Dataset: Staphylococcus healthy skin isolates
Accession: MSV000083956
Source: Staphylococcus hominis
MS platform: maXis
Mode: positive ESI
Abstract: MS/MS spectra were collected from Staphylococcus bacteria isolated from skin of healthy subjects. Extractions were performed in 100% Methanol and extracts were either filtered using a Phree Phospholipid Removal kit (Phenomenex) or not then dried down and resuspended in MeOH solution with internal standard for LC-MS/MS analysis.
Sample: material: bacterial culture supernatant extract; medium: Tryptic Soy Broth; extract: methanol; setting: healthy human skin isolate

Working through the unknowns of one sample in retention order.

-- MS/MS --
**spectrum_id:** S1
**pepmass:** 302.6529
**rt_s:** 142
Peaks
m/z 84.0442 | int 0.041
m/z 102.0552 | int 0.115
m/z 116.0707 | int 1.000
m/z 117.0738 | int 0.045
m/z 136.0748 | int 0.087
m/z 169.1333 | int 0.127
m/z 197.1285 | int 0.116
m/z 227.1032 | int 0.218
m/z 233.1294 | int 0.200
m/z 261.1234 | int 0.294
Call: Small ions: 102.0552 C4H8NO2+. No confident formula. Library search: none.

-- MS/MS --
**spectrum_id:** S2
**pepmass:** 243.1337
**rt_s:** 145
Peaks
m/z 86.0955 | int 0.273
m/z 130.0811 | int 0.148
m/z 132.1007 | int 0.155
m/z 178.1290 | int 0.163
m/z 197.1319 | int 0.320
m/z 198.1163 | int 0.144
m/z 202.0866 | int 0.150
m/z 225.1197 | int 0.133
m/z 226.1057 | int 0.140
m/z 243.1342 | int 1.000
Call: Ion formula probably C11H19N2O4+.

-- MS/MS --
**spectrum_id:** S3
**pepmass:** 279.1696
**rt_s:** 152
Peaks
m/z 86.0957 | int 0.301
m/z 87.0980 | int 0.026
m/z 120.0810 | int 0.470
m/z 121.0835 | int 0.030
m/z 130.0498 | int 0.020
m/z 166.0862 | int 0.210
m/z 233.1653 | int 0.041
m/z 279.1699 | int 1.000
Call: [M+H]+ of C15H22N2O3; probably H-Ile-Phe, CCC(C)C(N)C(=O)NC(Cc1ccccc1)C(=O)O or a near isomer. Class: Carboxylic acids and derivatives.
Candidates for C15H22N2O3 [M+H]+, with the chance of each: H-Ile-Phe, CCC(C)C(N)C(=O)NC(Cc1ccccc1)C(=O)O 34%; H-Leu-Phe-OH, CC(C)CC(N)C(=O)NC(Cc1ccccc1)C(=O)O 22%; other 44%
Assigned peaks: 86.0957 C5H12N+ (loss of C10H11NO3); 120.0810 C8H10N+ (loss of C7H13NO3); 130.0498 C5H8NO3+ (loss of C10H15N); 166.0862 C9H12NO2+ (loss of C6H11NO); 233.1653 C14H21N2O+ (loss of CH2O2); 279.1699 precursor

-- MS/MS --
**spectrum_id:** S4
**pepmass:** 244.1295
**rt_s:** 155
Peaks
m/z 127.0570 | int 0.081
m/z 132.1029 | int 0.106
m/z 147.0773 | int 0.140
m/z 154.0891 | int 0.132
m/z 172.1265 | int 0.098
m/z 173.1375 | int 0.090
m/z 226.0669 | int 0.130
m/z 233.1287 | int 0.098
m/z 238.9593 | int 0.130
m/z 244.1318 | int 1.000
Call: Ion formula probably C10H18N3O4+. A better scan would help confirm this.

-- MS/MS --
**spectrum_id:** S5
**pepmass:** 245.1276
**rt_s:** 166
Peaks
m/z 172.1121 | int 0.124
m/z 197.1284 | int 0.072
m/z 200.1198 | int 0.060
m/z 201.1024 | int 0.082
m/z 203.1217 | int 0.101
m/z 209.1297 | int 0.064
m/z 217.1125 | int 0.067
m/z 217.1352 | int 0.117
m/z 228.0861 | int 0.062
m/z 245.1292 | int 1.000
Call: Ion formula probably C14H17N2O2+.

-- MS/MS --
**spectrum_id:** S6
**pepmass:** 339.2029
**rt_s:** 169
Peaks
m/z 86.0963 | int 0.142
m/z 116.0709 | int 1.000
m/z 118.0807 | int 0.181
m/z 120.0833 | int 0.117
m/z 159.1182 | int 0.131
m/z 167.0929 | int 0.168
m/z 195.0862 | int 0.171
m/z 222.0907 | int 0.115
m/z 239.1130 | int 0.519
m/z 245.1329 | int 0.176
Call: Ion formula probably C16H27N4O4+. A better scan would help confirm this.
Assigned peaks: 86.0963 C5H12N+; 116.0709 C5H10NO2+; 159.1182 C12H15+ (loss of C4H12N4O4); 167.0929 C7H11N4O+ (loss of C9H16O3); 195.0862 C8H11N4O2+ (loss of C8H16O2); 239.1130 C10H15N4O3+ (loss of C6H12O)

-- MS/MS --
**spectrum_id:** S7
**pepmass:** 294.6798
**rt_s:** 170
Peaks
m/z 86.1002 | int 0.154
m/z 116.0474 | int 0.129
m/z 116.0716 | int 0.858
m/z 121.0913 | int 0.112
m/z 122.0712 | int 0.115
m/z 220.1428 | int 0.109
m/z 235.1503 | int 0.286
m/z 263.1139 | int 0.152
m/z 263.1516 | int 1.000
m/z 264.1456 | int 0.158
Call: No confident formula. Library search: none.

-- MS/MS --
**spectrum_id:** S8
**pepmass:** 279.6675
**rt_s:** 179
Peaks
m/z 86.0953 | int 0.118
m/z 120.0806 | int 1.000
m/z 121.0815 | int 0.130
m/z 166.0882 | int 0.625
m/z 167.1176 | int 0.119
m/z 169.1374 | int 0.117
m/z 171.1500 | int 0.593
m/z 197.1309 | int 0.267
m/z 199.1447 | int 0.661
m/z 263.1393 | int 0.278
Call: No confident formula. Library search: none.

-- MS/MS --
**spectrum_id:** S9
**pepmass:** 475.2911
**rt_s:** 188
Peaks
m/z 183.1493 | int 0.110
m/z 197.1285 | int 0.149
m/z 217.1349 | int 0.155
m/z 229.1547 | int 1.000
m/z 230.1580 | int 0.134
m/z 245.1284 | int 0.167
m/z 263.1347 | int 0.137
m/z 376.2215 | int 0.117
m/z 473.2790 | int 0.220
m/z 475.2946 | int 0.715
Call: Ion formula probably C25H39N4O5+.
Assigned peaks: 183.1493 C10H19N2O+; 197.1285 C10H17N2O2+; 217.1349 C13H17N2O+; 229.1547 C11H21N2O3+; 245.1284 C14H17N2O2+; 263.1347 C9H19N4O5+; 376.2215 C20H30N3O4+ (loss of C5H9NO); 475.2946 precursor

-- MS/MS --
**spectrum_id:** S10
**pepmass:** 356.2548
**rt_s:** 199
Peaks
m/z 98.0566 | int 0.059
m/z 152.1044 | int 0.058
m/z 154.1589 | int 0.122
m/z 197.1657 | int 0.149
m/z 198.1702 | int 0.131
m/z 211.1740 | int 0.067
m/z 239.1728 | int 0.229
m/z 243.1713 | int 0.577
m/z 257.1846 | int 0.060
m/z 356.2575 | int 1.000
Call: Likely formula C18H33N3O4 ([M+H]+, ion C18H34N3O4+). Class: Carboxylic acids and derivatives. A better scan would help confirm this.
Assigned peaks: 152.1044 C4H14N3O3+; 154.1589 C10H20N+; 197.1657 C11H21N2O+ (loss of C7H13NO3); 239.1728 C13H23N2O2+ (loss of C5H11NO2); 257.1846 C13H25N2O3+ (loss of C5H9NO); 356.2575 precursor

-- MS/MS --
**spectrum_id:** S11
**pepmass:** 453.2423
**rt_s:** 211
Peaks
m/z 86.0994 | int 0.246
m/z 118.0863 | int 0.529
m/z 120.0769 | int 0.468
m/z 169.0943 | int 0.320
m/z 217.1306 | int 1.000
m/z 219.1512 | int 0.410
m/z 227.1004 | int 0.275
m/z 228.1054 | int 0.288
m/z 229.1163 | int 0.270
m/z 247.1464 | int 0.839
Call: Small ions: 118.0863 C5H12NO2+. No confident formula. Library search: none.

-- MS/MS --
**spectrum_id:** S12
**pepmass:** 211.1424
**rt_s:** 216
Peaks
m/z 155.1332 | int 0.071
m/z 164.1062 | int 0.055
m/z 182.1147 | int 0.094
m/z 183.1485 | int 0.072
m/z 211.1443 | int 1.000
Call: Ion formula probably C11H19N2O2+.

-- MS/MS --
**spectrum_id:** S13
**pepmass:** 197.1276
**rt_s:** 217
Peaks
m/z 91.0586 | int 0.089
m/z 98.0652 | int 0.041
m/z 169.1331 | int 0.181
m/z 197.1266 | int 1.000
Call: Ion formula probably C10H17N2O2+.
Assigned peaks: 169.1331 C9H17N2O+ (loss of CO); 197.1266 precursor

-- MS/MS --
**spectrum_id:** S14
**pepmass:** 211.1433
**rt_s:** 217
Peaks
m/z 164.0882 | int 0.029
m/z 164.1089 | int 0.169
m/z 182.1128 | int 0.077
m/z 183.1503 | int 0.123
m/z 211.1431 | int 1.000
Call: Ion formula probably C11H19N2O2+.

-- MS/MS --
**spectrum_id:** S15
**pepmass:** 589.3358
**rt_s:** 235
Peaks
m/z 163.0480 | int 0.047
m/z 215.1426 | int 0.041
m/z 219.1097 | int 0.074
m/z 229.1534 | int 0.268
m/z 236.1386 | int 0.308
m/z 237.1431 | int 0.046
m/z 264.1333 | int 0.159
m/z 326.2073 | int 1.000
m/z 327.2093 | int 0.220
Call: Likely formula C29H44N6O7 ([M+H]+, ion C29H45N6O7+).
Assigned peaks: 215.1426 C15H19O+; 219.1097 C7H15N4O4+; 229.1534 C11H21N2O3+; 236.1386 C12H18N3O2+; 264.1333 C13H18N3O3+

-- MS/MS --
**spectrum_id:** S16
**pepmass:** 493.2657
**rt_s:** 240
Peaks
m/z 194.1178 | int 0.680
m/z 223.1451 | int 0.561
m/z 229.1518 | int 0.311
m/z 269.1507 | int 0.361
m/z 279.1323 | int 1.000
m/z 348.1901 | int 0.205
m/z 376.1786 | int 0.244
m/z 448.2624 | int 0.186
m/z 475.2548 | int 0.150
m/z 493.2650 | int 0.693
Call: Likely formula C24H36N4O7 ([M+H]+, ion C24H37N4O7+). A better scan would help confirm this.
Assigned peaks: 194.1178 C11H16NO2+; 223.1451 C12H19N2O2+; 229.1518 C11H21N2O3+; 348.1901 C18H26N3O4+ (loss of C6H11NO3); 475.2548 C24H35N4O6+ (loss of H2O); 493.2650 precursor

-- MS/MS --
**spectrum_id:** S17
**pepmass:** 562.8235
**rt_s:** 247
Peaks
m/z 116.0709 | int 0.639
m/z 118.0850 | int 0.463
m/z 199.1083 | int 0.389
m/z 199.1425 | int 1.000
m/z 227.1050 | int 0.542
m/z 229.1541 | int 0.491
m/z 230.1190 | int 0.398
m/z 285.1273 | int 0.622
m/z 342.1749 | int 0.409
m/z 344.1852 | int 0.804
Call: Small ions: 118.0850 C5H12NO2+, 116.0709 C5H10NO2+. No confident formula. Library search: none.

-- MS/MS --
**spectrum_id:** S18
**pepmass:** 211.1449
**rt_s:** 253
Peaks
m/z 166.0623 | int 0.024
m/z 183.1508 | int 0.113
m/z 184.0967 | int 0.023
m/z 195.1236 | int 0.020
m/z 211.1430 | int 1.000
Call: Ion formula probably C11H19N2O2+.
Candidates for C11H18N2O2 [M+H]+, with the chance of each: Cyclo(proline-leucine), CC(C)CC1NC(=O)C2CCCN2C1=O 30%; other 70%
Assigned peaks: 183.1508 C10H19N2O+ (loss of CO); 211.1430 precursor

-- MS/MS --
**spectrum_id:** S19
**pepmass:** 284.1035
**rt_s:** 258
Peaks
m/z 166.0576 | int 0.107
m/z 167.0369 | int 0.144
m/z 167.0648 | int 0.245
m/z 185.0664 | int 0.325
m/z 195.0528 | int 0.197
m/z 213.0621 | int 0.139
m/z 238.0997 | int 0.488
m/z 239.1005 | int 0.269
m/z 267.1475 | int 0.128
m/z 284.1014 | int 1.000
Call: Ion formula probably C15H14N3O3+. A better scan would help confirm this.

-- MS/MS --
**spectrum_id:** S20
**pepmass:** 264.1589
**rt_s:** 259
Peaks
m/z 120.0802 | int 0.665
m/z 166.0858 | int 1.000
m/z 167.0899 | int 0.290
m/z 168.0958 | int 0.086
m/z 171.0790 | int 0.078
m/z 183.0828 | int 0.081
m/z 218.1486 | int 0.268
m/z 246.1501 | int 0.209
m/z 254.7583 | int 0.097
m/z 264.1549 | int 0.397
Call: [M+H]+ of C15H21NO3; best candidate, uncertain: Phe-C6:0, CCCCCC(=O)NC(Cc1ccccc1)C(=O)O. Class: Carboxylic acids and derivatives.
Candidates for C15H21NO3 [M+H]+, with the chance of each: Phe-C6:0, CCCCCC(=O)NC(Cc1ccccc1)C(=O)O 63%; 2-(4-methylpentanoylamino)-3-phenylpropanoic acid, CC(C)CCC(=O)NC(Cc1ccccc1)C(=O)O 7%; other 30%
Assigned peaks: 120.0802 C8H10N+ (loss of C7H12O3); 166.0858 C9H12NO2+ (loss of C6H10O); 171.0790 C12H11O+ (loss of C3H11NO2); 246.1501 C15H20NO2+ (loss of H2O)

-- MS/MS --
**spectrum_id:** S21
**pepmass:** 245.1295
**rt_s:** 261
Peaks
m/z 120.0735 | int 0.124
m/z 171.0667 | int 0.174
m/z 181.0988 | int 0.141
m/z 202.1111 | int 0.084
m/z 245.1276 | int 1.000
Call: [M+H]+ of C14H16N2O2; a weak lead is cyclo(L-Phe-D-Pro), O=C1NC(Cc2ccccc2)C(=O)N2CCCC12 or something close to it. A better scan would help confirm this.
Candidates for C14H16N2O2 [M+H]+, with the chance of each: cyclo(L-Phe-D-Pro), O=C1NC(Cc2ccccc2)C(=O)N2CCCC12 66%; other 34%

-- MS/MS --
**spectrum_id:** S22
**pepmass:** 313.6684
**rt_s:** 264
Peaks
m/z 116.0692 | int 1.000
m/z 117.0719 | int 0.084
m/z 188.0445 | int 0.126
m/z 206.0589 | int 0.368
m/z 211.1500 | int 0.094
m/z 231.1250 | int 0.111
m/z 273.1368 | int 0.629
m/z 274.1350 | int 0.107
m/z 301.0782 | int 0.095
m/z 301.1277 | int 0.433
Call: No confident formula. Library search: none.

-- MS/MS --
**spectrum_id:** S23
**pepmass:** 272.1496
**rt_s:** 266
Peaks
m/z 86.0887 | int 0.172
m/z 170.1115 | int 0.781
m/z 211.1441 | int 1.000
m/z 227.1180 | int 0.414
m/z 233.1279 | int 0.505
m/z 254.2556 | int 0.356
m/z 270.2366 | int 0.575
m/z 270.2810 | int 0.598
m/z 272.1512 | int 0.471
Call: Ion formula probably C13H22NO5+. A better scan would help confirm this.

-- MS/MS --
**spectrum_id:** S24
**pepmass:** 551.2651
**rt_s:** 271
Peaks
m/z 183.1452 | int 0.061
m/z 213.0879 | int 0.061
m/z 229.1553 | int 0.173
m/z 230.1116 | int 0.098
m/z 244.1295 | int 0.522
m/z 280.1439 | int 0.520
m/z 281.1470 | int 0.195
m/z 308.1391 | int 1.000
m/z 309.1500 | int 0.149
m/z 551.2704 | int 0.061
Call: Likely formula C28H34N6O6 ([M+H]+, ion C28H35N6O6+). Class: Carboxylic acids and derivatives. A better scan would help confirm this.
Assigned peaks: 229.1553 C11H21N2O3+; 244.1295 C10H18N3O4+; 280.1439 C17H18N3O+; 308.1391 C18H18N3O2+

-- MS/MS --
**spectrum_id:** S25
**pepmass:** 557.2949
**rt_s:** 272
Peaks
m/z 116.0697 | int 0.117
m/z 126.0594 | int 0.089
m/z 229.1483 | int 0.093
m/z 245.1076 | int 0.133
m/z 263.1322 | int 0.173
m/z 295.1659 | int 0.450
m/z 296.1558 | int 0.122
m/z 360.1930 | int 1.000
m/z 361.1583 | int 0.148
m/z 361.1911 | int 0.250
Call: Likely formula C29H40N4O7 ([M+H]+, ion C29H41N4O7+). A better scan would help confirm this.
Assigned peaks: 116.0697 C5H10NO2+; 263.1322 C9H19N4O5+

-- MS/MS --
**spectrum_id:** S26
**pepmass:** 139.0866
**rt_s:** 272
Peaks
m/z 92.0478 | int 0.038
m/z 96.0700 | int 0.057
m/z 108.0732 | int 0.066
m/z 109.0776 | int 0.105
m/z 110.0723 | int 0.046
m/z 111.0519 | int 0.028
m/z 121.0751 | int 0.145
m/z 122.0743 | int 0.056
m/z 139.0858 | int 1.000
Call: Likely formula C7H10N2O ([M+H]+, ion C7H11N2O+).
Candidates for C7H10N2O [M+H]+, with the chance of each: 2-(3-methylpyrazin-2-yl)ethanol, Cc1nccnc1CCO 15%; 2-(6-methylpyrazin-2-yl)ethanol, Cc1cncc(CCO)n1 15%; 2-(5-methylpyrazin-2-yl)ethanol, Cc1cnc(CCO)cn1 5%; 3-(2-methyl-1H-imidazol-5-yl)prop-2-en-1-ol, Cc1ncc(C=CCO)[nH]1 3%; other 62%
Assigned peaks: 92.0478 C6H6N+ (loss of CH5NO); 109.0776 C6H9N2+ (loss of CH2O); 121.0751 C7H9N2+ (loss of H2O); 139.0858 precursor

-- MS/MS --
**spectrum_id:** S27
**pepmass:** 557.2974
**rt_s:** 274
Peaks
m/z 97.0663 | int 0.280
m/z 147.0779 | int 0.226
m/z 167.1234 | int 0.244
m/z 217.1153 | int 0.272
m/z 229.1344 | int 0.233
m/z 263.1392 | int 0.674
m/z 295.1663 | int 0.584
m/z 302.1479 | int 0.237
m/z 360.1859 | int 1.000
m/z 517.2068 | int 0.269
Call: Likely formula C29H40N4O7 ([M+H]+, ion C29H41N4O7+). A better scan would help confirm this.
Assigned peaks: 97.0663 C6H9O+; 147.0779 C5H11N2O3+; 229.1344 C14H17N2O+; 263.1392 C14H19N2O3+; 302.1479 C16H20N3O3+

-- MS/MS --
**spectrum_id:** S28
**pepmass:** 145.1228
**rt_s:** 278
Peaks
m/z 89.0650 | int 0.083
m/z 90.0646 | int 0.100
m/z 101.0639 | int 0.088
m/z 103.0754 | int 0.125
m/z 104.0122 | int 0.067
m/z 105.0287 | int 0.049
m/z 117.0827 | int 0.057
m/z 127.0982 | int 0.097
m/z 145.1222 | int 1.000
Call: Ion formula probably C8H17O2+.

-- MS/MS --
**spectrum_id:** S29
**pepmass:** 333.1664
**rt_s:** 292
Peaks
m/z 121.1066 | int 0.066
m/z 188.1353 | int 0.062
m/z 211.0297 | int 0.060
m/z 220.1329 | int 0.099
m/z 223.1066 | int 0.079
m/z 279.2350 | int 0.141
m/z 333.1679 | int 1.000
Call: Ion formula probably C17H26NaO5+. Another ion of the same compound would help confirm this.

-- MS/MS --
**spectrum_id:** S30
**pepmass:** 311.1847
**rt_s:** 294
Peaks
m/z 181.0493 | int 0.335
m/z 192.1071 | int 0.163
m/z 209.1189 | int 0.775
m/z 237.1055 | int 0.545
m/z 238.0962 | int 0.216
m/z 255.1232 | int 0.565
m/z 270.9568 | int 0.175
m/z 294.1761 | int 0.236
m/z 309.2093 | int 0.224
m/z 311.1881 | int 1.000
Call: Ion formula probably C17H27O5+. A better scan would help confirm this. Some main peaks are unassigned, so the spectrum may be mixed.
